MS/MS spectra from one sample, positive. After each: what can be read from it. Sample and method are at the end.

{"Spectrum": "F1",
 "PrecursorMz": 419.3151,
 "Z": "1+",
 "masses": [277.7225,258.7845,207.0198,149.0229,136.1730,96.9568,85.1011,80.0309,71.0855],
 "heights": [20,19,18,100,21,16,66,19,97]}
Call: Likely Diisononyl phthalate, CC(C)CCCCCCOC(=O)c1ccccc1C(=O)OCCCCCCC(C)C or a close isomer (C26H42O4, [M+H]+). Estimated probability 0.80.
Structure candidates for C26H42O4 [M+H]+, most likely first: Diisononyl phthalate, CC(C)CCCCCCOC(=O)c1ccccc1C(=O)OCCCCCCC(C)C 40%; Bis(3,5,5-trimethylhexyl) phthalate, CC(CCOC(=O)c1ccccc1C(=O)OCCC(C)CC(C)(C)C)CC(C)(C)C 9%; bis(2,4-dimethylheptyl) benzene-1,2-dicarboxylate, CCCC(C)CC(C)COC(=O)c1ccccc1C(=O)OCC(C)CC(C)CCC 5%; Dinonyl phthalate, CCCCCCCCCOC(=O)c1ccccc1C(=O)OCCCCCCCCC 4%; other 42%
Peak assignments: m/z 71.0855 C5H11+; m/z 85.1011 C6H13+; m/z 149.0229 C8H5O3+

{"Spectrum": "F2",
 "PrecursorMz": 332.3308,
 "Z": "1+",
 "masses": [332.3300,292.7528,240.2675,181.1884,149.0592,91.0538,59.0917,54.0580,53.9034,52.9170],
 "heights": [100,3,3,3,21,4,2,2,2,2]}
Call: Ion formula probably C23H42N+. A better scan would help confirm this.

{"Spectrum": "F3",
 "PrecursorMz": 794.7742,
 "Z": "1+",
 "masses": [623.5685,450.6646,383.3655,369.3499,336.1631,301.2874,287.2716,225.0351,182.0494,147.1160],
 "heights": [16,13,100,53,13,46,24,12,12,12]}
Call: Ion formula probably C54H100NO2+. Estimated probability 0.66.
Structure candidates for C54H96O2 [M+NH4]+, most likely first: CCCCCCCCCCCCCCCCCCCCCCCCCC(=O)OC1CCC2(C)C(=CCC3C2CCC2(C)C(C(C)C=CC(C)C(C)C)CCC32)C1 8%; CCCCCCCCC=CCCCCCCCCCCCCCCCC(=O)OC1CCC2(C)C(=CCC3C2CCC2(C)C(C(C)CCC(C)C(C)C)CCC32)C1 7%; CCCCCCCCCCCCCC=CCCCCCCCCCC(=O)OC1CCC2(C)C(=CCC3C2CCC2(C)C(C(C)CCC(CC)C(C)C)CCC32)C1 6%; other 79%
Peak assignments: m/z 147.1160 C11H15+; m/z 287.2716 C21H35+; m/z 301.2874 C22H37+; m/z 369.3499 C27H45+; m/z 383.3655 C28H47+

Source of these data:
Organism or sample type: Homo sapiens
Mass spectrometer: Thermo Q Exactive Orbitrap
Preparation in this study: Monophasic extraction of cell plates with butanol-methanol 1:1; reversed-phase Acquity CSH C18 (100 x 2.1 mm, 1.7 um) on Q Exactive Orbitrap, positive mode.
This injection: material: prostate cancer cells; genotype: empty vector control; strain: CWR22res; extract: butanol-methanol 1:1; condition: CWR22res_EV
Study: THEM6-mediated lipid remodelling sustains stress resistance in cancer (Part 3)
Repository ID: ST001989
